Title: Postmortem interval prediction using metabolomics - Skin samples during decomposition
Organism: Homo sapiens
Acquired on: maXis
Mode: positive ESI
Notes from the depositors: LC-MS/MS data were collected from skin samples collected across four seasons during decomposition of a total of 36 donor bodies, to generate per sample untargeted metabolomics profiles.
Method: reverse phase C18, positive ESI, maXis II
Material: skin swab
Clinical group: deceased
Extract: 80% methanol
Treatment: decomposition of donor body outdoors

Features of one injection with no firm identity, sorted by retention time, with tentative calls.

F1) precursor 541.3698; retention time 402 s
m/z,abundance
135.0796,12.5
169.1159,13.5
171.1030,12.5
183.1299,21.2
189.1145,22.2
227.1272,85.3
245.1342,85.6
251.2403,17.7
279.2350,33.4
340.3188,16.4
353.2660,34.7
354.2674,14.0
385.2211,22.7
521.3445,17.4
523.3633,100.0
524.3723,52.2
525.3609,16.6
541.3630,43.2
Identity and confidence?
Losses from the precursor: H2O to 523.3633. No confident formula. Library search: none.

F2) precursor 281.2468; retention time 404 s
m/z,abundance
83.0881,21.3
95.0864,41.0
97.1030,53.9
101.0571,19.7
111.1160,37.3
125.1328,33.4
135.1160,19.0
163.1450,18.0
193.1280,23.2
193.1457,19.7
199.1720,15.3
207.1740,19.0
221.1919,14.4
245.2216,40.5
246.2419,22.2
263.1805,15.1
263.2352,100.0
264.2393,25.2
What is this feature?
Losses from the precursor: H2O to 263.2352. Tentatively the lipid FA 18:2 (C18H32O2, [M+H]+).

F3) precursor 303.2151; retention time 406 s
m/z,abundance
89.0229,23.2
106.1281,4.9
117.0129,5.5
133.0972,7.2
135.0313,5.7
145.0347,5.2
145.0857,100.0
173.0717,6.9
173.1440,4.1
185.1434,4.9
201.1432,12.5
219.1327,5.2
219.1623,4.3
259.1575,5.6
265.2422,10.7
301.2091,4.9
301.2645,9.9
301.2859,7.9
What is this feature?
Ion C16H31O5+, likely [M+H]+ of C16H30O5; structure open. Class: Fatty Acyls. A better scan would help confirm this.
Ranked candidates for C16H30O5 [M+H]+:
- dibutyl 2-butoxybutanedioate, CCCCOC(=O)CC(OCCCC)C(=O)OCCCC (45%)
- bis(2-methylpropyl) 2-(2-methylpropoxy)butanedioate, CC(C)COC(=O)CC(OCC(C)C)C(=O)OCC(C)C (13%)
- not listed (42%)

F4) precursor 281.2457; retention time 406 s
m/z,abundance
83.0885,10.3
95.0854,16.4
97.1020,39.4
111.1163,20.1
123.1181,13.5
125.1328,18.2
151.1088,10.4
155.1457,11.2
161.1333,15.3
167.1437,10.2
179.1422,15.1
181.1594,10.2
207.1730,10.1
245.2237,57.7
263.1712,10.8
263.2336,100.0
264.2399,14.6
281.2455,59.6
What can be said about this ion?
Losses from the precursor: 2 H2O to 245.2237. The ion is C18H33O2+. A better scan would help confirm this.

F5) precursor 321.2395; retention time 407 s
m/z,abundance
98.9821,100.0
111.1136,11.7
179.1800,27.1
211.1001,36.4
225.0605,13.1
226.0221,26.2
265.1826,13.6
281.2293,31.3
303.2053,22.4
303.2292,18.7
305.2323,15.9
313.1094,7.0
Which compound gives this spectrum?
Losses from the precursor: H2O to 303.2292. Tentative composition C18H34NaO3+. This ion alone may not settle the call.

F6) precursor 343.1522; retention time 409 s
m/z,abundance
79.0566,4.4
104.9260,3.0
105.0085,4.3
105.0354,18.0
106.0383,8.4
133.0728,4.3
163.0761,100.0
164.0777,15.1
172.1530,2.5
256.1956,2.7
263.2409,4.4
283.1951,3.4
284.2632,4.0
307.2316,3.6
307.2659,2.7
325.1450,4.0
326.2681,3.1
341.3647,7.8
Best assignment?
[M+H]+ of C20H22O5; best candidate, uncertain: Di(propylene glycol) dibenzoate, CC(COCC(C)OC(=O)c1ccccc1)OC(=O)c1ccccc1. A better scan would help confirm this.
Ranked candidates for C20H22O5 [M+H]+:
- Di(propylene glycol) dibenzoate, CC(COCC(C)OC(=O)c1ccccc1)OC(=O)c1ccccc1 (57%)
- 2-(2-benzoyloxypropoxy)propyl benzoate, CC(COC(=O)c1ccccc1)OCC(C)OC(=O)c1ccccc1 (5%)
- 3-(2-benzoyloxypropoxy)propyl benzoate, CC(COCCCOC(=O)c1ccccc1)OC(=O)c1ccccc1 (3%)
- not listed (35%)

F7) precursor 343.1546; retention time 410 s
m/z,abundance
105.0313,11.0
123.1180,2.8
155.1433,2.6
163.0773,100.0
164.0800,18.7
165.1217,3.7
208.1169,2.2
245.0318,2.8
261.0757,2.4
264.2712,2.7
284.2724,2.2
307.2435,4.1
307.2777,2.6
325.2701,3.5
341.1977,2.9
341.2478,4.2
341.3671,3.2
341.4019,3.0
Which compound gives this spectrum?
[M+H]+ of C20H22O5, probably Di(propylene glycol) dibenzoate, CC(COCC(C)OC(=O)c1ccccc1)OC(=O)c1ccccc1. A better scan would help confirm this.
Ranked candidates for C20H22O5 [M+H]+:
- Di(propylene glycol) dibenzoate, CC(COCC(C)OC(=O)c1ccccc1)OC(=O)c1ccccc1 (76%)
- not listed (24%)

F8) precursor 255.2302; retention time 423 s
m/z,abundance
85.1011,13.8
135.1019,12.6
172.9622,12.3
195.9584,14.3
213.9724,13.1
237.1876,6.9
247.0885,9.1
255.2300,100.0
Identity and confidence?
Tentative composition C16H31O2+. A better scan would help confirm this.
